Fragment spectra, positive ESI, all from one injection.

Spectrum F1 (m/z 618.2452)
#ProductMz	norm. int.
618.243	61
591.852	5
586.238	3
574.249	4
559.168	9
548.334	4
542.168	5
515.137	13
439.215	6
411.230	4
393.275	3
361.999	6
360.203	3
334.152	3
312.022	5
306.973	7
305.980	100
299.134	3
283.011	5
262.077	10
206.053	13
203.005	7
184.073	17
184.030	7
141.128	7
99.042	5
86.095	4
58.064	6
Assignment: Small ions: 141.128 C9H17O+, 58.064 C3H8N+.

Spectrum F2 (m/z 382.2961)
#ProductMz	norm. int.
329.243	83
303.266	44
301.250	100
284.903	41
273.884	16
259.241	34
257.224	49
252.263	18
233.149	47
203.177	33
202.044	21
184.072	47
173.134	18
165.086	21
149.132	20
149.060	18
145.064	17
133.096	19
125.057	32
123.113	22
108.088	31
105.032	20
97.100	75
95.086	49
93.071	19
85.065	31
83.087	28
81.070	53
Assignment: Small ions: 149.132 C11H17+, 133.096 C5H13N2O2+, 97.100 C7H13+, 95.086 C7H11+, 83.087 C6H11+, 81.070 C6H9+.

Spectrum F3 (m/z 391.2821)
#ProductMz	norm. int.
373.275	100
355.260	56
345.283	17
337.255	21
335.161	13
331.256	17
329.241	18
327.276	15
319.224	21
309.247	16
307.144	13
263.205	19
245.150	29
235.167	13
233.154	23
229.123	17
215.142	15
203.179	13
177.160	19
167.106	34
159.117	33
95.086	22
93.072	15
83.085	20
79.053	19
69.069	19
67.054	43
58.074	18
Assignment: Neutral losses: 2 H2O to 355.260. Small ions: 159.117 C12H15+, 95.086 C7H11+, 83.085 C6H11+, 69.069 C5H9+, 67.054 C5H7+.

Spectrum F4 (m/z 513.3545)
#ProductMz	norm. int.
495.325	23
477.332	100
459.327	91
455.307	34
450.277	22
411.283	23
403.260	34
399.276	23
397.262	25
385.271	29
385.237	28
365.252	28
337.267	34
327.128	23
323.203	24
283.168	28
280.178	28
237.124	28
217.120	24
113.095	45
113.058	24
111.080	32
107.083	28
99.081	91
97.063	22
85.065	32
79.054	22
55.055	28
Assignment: Neutral losses: 2 H2O to 477.332. Small ions: 79.054 C6H7+, 55.055 C4H7+.

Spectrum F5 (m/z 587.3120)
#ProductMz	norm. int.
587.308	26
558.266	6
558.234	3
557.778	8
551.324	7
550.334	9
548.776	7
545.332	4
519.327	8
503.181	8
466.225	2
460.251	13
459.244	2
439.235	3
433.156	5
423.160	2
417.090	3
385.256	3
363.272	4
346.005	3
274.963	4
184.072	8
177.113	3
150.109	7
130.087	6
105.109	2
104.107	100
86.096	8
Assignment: Small ions: 130.087 C6H12NO2+, 104.107 C5H14NO+, 86.096 C5H12N+. Commonly read as 104.107 (choline), though other structures fit.

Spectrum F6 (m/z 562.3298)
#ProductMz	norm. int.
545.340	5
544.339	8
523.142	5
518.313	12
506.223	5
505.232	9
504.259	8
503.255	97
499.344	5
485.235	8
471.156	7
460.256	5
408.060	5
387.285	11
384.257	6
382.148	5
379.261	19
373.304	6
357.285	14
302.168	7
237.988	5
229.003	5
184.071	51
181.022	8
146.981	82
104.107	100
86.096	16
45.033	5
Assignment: Best ion formula, uncertain: C26H54NNaO6PS+. Likely class: Glycerophospholipids. Estimated probability 0.57.
Peak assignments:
45.033 C2H5O+
86.096 C5H12N+
104.107 C5H14NO+
146.981 C2H5NaO4P+
384.257 C21H38NO3S+
503.255 C23H45NaO6PS+ loss of C3H9N
Ranked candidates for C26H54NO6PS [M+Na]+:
CCCCCCCCCCCCCCCCOCC(COP(=O)([O-])OCC[N+](C)(C)C)SC(C)=O, p=45%
other, p=55%

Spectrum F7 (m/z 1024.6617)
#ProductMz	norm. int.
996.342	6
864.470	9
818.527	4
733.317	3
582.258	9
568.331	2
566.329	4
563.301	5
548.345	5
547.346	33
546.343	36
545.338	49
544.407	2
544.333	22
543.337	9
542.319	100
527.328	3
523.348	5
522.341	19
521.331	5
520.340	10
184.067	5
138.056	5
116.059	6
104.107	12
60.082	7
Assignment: Small ions: 104.107 C5H14NO+, 60.082 C3H10N+.

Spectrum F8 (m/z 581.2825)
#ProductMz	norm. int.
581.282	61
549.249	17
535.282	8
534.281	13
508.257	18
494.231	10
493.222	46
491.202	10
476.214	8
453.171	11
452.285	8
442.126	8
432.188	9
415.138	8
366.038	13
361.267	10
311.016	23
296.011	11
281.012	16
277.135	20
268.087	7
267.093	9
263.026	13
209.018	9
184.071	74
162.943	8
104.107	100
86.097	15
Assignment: Small ions: 104.107 C5H14NO+, 86.097 C5H12N+. Commonly read as 104.107 (choline), though other structures fit.

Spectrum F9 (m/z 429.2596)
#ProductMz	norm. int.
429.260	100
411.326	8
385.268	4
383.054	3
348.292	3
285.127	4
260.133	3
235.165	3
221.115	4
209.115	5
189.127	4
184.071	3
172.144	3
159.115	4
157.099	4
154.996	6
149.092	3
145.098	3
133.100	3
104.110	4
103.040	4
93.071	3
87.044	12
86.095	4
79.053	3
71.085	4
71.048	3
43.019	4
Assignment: Neutral losses: CO2 to 385.268. Small ions: 103.040 C4H7O3+, 87.044 C4H7O2+, 86.095 C5H12N+, 71.085 C5H11+, 43.019 C2H3O+.

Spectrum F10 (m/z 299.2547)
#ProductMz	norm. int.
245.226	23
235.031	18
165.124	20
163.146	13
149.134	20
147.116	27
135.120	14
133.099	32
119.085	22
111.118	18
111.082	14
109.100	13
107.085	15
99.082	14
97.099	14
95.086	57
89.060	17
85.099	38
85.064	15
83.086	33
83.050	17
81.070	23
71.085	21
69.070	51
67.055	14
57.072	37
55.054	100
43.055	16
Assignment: Small ions: 111.118 C8H15+, 95.086 C7H11+, 89.060 C4H9O2+, 83.086 C6H11+, 83.050 C5H7O+, 81.070 C6H9+, 71.085 C5H11+, 69.070 C5H9+, 67.055 C5H7+, 55.054 C4H7+, 43.055 C3H7+. Commonly read as 89.060 (polyethylene glycol unit), though other structures fit.

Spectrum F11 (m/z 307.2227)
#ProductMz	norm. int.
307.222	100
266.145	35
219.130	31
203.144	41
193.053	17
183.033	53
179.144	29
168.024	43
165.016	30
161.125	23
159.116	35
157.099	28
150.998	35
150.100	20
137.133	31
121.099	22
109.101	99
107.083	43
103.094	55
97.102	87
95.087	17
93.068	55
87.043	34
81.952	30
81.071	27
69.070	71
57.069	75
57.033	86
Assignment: Small ions: 137.133 C10H17+, 109.101 C8H13+, 97.102 C7H13+, 95.087 C7H11+, 87.043 C4H7O2+, 69.070 C5H9+, 57.069 C4H9+, 57.033 C3H5O+.

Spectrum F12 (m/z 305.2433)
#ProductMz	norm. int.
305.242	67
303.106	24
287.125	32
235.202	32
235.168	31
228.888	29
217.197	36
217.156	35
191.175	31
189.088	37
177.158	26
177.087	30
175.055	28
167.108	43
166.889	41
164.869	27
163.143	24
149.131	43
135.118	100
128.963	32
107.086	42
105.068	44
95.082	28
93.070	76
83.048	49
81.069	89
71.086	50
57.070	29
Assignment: Small ions: 163.143 C7H19N2O2+, 93.070 C7H9+, 71.086 C5H11+, 57.070 C4H9+.

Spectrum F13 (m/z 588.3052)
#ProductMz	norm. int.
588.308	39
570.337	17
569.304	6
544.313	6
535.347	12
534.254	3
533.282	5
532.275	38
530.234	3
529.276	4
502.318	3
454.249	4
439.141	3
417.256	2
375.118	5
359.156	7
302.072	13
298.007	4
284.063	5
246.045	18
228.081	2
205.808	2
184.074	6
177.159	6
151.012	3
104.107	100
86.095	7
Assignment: Small ions: 104.107 C5H14NO+, 86.095 C5H12N+. Commonly read as 104.107 (choline), though other structures fit.

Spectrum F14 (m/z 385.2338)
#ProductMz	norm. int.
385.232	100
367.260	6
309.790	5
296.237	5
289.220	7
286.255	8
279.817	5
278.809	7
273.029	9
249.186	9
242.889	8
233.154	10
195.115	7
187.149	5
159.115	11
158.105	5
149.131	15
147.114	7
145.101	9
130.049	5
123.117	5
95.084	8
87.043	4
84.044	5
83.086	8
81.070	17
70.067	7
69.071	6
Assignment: Small ions: 145.101 C11H13+, 130.049 C5H8NO3+, 123.117 C9H15+, 84.044 C4H6NO+, 83.086 C6H11+, 81.070 C6H9+. Commonly read as 84.044 (glutamate or glutamine fragment), though other structures fit.

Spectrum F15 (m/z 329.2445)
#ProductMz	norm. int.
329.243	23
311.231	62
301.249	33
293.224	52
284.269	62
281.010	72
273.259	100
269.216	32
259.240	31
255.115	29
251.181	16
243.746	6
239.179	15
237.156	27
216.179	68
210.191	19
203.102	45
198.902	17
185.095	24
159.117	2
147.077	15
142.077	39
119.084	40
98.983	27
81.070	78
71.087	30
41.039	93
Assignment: Neutral losses: CO to 301.249, 2 H2O to 293.224. Small ions: 81.070 C6H9+, 71.087 C5H11+, 41.039 C3H5+.

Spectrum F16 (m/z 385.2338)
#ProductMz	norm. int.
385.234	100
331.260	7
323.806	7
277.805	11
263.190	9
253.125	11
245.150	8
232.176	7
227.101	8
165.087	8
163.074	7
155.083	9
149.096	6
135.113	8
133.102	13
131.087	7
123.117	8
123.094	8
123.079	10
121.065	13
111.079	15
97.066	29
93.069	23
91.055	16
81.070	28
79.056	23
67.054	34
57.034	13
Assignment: Small ions: 133.102 C10H13+, 123.117 C9H15+, 81.070 C6H9+, 67.054 C5H7+, 57.034 C3H5O+.

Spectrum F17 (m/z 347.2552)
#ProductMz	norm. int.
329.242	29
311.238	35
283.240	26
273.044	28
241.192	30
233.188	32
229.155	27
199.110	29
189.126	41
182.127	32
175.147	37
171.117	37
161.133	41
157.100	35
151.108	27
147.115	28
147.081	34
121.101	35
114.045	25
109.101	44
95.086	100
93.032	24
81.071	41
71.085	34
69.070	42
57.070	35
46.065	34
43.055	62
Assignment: Formula candidates: C17H35N2O5+ 0.80. Top candidate: [M+H]+ of C17H34N2O5. If C17H35N2O5+: fragments: 329.242 C17H33N2O4+, 283.240 C16H31N2O2+, 241.192 C13H25N2O2+, 233.188 C16H25O+, 229.155 C11H21N2O3+, 189.126 C13H17O+, 175.147 C13H19+, 171.117 C13H15+, 161.133 C12H17+, 151.108 C5H15N2O3+, 147.081 C10H11O+, 121.101 C9H13+, 109.101 C8H13+, 95.086 C7H11+, 93.032 C6H5O+, 81.071 C6H9+, 71.085 C5H11+, 69.070 C5H9+, 57.070 C4H9+, 46.065 C2H8N+, 43.055 C3H7+. Neutral losses: CH2O2 + H2O to 283.240.

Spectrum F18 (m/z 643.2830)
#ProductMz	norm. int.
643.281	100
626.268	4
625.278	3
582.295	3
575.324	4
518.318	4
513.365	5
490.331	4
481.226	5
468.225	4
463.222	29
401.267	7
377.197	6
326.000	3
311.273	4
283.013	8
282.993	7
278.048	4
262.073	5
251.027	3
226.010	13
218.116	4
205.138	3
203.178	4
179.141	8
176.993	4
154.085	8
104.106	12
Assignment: Neutral losses: C6H10O5 to 481.226, C6H12O6 to 463.222. Small ions: 104.106 C5H14NO+. Commonly read as 104.106 (choline), though other structures fit.

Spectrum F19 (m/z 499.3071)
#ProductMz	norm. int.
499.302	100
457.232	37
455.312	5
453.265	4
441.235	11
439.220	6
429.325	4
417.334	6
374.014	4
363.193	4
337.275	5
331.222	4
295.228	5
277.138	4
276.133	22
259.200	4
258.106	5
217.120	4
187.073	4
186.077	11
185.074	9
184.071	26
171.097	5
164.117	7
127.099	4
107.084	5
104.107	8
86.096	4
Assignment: Neutral losses: C2H6O to 453.265. Small ions: 104.107 C5H14NO+, 86.096 C5H12N+. Commonly read as 104.107 (choline), though other structures fit.

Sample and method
Organism or sample type: Homo sapiens
MS platform: 6545 Q-TOF LC/MS
Data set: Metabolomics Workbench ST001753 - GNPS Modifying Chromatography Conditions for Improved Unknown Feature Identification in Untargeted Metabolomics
